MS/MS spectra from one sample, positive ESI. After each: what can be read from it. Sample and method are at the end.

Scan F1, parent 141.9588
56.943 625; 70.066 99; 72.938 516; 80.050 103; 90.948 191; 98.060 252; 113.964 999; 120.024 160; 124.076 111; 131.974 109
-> Likely iron adduct ion: FeC3H4NO2+. Confidence 0.97. Retention time: 0.5 min.

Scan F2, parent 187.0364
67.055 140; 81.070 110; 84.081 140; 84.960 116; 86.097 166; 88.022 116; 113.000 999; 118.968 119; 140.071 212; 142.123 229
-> Small ions: 67.055 C5H7+. Retention time: 0.5 min.

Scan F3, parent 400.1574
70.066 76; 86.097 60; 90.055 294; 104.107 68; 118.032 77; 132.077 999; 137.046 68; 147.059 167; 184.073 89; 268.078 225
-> Small ions: 104.107 C5H14NO+, 90.055 C3H8NO2+, 86.097 C5H12N+, 70.066 C4H8N+. Retention time: 0.5 min.

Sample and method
Source: Mus musculus
Acquired on: Q Exactive
Study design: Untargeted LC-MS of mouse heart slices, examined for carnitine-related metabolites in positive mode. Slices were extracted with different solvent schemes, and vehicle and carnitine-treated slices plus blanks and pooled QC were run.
Method: C8 column, positive mode, Q Exactive
Extract: methanol-water (1:1)
Latitude and longitude as deposited: 35.19 N, 97.44 W
Material: heart slices
Project: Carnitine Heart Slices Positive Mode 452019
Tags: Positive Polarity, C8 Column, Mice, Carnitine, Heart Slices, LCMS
